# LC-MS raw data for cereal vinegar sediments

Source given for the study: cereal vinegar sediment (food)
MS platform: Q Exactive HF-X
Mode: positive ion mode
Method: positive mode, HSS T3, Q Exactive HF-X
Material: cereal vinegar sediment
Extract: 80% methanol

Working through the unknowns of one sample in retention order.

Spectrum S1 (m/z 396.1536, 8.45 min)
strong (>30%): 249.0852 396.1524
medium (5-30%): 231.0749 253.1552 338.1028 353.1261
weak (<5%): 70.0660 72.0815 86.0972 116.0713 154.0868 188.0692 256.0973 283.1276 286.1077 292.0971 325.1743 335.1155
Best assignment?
Ion formula probably C19H23N3NaO5+.
Peak assignments: m/z 396.1524 C19H23N3NaO5+ (precursor) | m/z 253.1552 C13H21N2O3+ | m/z 249.0852 C10H14N2NaO4+ | m/z 231.0749 C10H12N2NaO3+ | m/z 188.0692 C9H11NNaO2+ | m/z 154.0868 C8H12NO2+ | m/z 116.0713 C5H10NO2+ | m/z 70.0660 C4H8N+

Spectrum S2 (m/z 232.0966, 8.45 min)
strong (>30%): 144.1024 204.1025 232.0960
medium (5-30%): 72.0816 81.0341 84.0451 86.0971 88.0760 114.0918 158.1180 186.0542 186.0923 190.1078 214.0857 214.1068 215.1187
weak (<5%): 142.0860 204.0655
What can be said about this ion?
Neutral losses: CO to 204.1025, CH2O2 to 186.0923. Tentative formulas, best first: C13H14NO3+ (60% of fragment height). Top candidate: [M+H]+ of C13H13NO3. If C13H14NO3+: peaks explained: 204.1025 C12H14NO2+, 204.0655 C11H10NO3+, 186.0923 C12H12NO+, 84.0451 C4H6NO+, 81.0341 C5H5O+. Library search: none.

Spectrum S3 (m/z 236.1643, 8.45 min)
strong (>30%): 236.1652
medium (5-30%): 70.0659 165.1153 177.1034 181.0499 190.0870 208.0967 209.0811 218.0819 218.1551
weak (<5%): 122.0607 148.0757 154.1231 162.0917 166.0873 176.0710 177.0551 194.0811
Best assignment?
C14H22NO2+; most likely C14H21NO2 as [M+H]+. No structure assigned.

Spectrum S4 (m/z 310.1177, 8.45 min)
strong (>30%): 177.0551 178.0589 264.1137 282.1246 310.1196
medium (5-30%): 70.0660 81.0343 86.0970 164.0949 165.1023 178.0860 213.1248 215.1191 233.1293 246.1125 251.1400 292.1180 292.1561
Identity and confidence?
Likely calcium adduct ion: CaC11H23N2O4Na+.

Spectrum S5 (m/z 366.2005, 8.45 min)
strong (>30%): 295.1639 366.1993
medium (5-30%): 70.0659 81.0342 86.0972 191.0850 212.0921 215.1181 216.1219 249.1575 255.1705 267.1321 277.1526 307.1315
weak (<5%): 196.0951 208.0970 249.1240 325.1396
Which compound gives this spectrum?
By mass alone: 86.0972 C5H12N+, 81.0342 C5H5O+, 70.0659 C4H8N+. Formula: undetermined. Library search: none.

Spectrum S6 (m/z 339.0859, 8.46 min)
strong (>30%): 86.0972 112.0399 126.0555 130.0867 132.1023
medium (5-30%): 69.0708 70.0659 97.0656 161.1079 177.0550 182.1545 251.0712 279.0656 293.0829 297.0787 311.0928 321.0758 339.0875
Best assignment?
Neutral losses: H2O to 321.0758, CH2O2 to 293.0829, C2H4O2 to 279.0656. By mass alone: 161.1079 C10H13N2+, 132.1023 C6H14NO2+, 130.0867 C6H12NO2+, 126.0555 C6H8NO2+, 112.0399 C5H6NO2+, 97.0656 C6H9O+, 86.0972 C5H12N+, 70.0659 C4H8N+. Tentative formulas, best first: C11H19N2O8S+ (75% of fragment height). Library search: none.

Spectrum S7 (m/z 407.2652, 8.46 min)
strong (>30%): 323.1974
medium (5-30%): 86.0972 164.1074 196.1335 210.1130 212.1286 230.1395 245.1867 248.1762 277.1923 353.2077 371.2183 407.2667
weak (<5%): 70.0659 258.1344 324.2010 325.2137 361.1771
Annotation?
Ion formula probably C21H35N4O4+.
Peak assignments: m/z 407.2667 C21H35N4O4+ (precursor) | m/z 325.2137 C17H29N2O4+ | m/z 323.1974 C17H27N2O4+ | m/z 277.1923 C16H25N2O2+ | m/z 248.1762 C14H22N3O+ | m/z 245.1867 C12H25N2O3+ | m/z 230.1395 C11H20NO4+ | m/z 212.1286 C11H18NO3+ | m/z 210.1130 C11H16NO3+ | m/z 196.1335 C11H18NO2+ | m/z 164.1074 C10H14NO+ | m/z 86.0972 C5H12N+ | m/z 70.0659 C4H8N+

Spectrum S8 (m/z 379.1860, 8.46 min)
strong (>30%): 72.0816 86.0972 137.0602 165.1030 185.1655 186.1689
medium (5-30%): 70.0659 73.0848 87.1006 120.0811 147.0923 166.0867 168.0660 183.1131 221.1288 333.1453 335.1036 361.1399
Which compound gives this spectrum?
By mass alone: 168.0660 C8H10NO3+, 165.1030 C9H13N2O+, 147.0923 C9H11N2+, 120.0811 C8H10N+, 86.0972 C5H12N+, 72.0816 C4H10N+, 70.0659 C4H8N+. Tentative formulas, best first: C19H27N2O6+ (74% of fragment height). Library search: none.

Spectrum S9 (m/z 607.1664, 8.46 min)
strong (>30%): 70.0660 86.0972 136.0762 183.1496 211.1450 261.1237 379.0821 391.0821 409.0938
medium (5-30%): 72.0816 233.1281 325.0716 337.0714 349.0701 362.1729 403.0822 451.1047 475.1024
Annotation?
By mass alone: 136.0762 C8H10NO+, 86.0972 C5H12N+. Formula: undetermined. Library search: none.

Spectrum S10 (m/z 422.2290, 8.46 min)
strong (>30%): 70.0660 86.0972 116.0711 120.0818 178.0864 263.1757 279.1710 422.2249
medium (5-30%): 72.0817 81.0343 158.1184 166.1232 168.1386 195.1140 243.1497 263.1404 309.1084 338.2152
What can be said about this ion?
By mass alone: 168.1386 C10H18NO+, 166.1232 C10H16NO+, 158.1184 C8H16NO2+, 116.0711 C5H10NO2+, 86.0972 C5H12N+, 81.0343 C5H5O+. Formula: undetermined. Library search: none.

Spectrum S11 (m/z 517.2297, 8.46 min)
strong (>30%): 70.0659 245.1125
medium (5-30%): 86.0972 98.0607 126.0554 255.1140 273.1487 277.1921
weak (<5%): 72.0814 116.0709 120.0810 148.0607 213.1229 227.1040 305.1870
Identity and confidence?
By mass alone: 126.0554 C6H8NO2+, 98.0607 C5H8NO+, 86.0972 C5H12N+, 70.0659 C4H8N+. Formula: undetermined. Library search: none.

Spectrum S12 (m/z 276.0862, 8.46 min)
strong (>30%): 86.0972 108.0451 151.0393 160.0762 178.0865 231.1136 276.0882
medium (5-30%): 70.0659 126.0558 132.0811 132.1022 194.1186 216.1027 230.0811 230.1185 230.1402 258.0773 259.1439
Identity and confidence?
Ion formula C14H14NO5+; adduct and structure open.
Peak assignments: m/z 276.0882 C14H14NO5+ (precursor) | m/z 258.0773 C14H12NO4+ | m/z 178.0865 C10H12NO2+ | m/z 160.0762 C10H10NO+ | m/z 151.0393 C8H7O3+ | m/z 132.0811 C9H10N+ | m/z 126.0558 C6H8NO2+ | m/z 108.0451 C6H6NO+ | m/z 70.0659 C4H8N+

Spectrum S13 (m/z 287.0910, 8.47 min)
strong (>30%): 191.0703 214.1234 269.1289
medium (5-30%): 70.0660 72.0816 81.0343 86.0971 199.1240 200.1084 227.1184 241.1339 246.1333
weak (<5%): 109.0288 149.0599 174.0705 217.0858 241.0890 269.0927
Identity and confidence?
Ion formula probably C16H15O5+. Some main peaks are unassigned, so the spectrum may be mixed.

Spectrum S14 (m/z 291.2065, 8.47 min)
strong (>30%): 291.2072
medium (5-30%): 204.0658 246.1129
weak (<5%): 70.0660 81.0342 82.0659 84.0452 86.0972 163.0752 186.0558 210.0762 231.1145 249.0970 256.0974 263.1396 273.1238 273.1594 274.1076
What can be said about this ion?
By mass alone: 86.0972 C5H12N+, 84.0452 C4H6NO+, 82.0659 C5H8N+, 81.0342 C5H5O+. Formula: undetermined. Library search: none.

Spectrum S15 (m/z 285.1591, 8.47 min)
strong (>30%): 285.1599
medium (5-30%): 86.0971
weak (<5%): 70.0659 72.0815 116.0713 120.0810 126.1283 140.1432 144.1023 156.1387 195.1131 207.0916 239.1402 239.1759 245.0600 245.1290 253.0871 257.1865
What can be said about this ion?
Tentative formulas, best first: C17H21N2O2+ (64% of fragment height). Top candidate: [M+H]+ of C17H20N2O2. If C17H21N2O2+: assigned ions: 245.1290 C14H17N2O2+, 207.0916 C14H11N2+, 195.1131 C10H15N2O2+, 144.1023 C7H14NO2+, 126.1283 C8H16N+, 120.0810 C8H10N+, 116.0713 C5H10NO2+, 86.0971 C5H12N+, 72.0815 C4H10N+, 70.0659 C4H8N+. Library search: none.

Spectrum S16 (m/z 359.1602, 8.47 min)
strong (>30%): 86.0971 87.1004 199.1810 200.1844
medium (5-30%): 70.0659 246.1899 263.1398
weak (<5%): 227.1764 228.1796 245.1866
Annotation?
Ion formula probably C19H23N2O5+. This ion alone may not settle the call. Some main peaks are unassigned, so the spectrum may be mixed.

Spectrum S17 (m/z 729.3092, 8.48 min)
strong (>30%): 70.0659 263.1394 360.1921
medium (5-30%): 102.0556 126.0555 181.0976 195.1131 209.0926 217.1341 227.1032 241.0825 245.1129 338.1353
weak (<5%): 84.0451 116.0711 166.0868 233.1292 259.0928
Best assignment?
By mass alone: 126.0555 C6H8NO2+, 102.0556 C4H8NO2+, 70.0659 C4H8N+. Formula: undetermined. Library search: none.

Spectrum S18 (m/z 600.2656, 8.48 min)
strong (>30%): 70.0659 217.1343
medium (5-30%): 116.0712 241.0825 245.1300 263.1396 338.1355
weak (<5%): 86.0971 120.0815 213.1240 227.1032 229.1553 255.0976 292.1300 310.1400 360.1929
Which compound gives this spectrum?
By mass alone: 116.0712 C5H10NO2+, 70.0659 C4H8N+. Formula: undetermined. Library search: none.

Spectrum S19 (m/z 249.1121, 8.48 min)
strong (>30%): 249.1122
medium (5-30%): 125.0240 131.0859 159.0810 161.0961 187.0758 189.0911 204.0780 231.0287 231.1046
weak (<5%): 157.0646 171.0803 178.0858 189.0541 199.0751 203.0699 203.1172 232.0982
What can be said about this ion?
Neutral losses: C2H4O2 to 189.0911. By mass alone: 131.0859 C10H11+, 125.0240 C6H5O3+. Formula: undetermined. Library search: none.

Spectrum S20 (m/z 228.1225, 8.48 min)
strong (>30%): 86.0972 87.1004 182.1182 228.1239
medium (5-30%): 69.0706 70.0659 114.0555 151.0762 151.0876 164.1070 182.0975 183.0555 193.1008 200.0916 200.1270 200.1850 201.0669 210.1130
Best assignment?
C11H18NO4+; most likely C11H17NO4 as [M+H]+. No structure assigned. Class: Carboxylic acids and derivatives.
Peak assignments: m/z 228.1239 C11H18NO4+ (precursor) | m/z 210.1130 C11H16NO3+ | m/z 182.1182 C10H16NO2+ | m/z 164.1070 C10H14NO+ | m/z 151.0762 C9H11O2+ | m/z 114.0555 C5H8NO2+ | m/z 86.0972 C5H12N+ | m/z 70.0659 C4H8N+ | m/z 69.0706 C5H9+

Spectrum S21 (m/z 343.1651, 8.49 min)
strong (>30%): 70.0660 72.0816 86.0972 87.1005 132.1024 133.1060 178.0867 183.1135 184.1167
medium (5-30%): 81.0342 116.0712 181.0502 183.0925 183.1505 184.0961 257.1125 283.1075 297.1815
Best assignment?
By mass alone: 132.1024 C6H14NO2+, 116.0712 C5H10NO2+, 86.0972 C5H12N+, 81.0342 C5H5O+. Formula: undetermined. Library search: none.

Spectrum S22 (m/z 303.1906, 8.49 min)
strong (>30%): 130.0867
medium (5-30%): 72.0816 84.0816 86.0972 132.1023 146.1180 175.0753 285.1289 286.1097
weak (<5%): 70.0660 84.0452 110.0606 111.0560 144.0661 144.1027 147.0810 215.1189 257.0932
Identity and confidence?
By mass alone: 146.1180 C7H16NO2+, 132.1023 C6H14NO2+, 130.0867 C6H12NO2+, 86.0972 C5H12N+, 84.0816 C5H10N+, 72.0816 C4H10N+. Tentative formulas, best first: C14H27N2O5+ (80% of fragment height). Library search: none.

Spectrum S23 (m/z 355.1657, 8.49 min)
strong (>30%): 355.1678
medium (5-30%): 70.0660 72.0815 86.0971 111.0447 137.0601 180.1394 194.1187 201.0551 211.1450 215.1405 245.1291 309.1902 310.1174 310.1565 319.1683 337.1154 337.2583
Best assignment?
By mass alone: 111.0447 C6H7O2+, 86.0971 C5H12N+, 72.0815 C4H10N+. Formula: undetermined. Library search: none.

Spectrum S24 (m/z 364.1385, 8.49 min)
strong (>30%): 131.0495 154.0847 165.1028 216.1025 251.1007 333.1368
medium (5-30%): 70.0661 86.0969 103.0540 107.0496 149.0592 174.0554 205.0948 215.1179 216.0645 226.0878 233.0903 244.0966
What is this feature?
Ion formula probably C18H22NO7+.
Peak assignments: m/z 226.0878 C14H12NO2+ | m/z 216.1025 C13H14NO2+ | m/z 216.0645 C9H12O6+• | m/z 174.0554 C10H8NO2+ | m/z 131.0495 C9H7O+ | m/z 107.0496 C7H7O+ | m/z 103.0540 C8H7+ | m/z 86.0969 C5H12N+ | m/z 70.0661 C4H8N+

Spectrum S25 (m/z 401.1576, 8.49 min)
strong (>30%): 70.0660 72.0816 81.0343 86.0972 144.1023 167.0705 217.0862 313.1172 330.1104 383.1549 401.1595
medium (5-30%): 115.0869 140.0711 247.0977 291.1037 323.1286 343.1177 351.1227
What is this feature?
By mass alone: 144.1023 C7H14NO2+, 140.0711 C7H10NO2+, 115.0869 C5H11N2O+, 86.0972 C5H12N+, 81.0343 C5H5O+. Formula: undetermined. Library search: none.
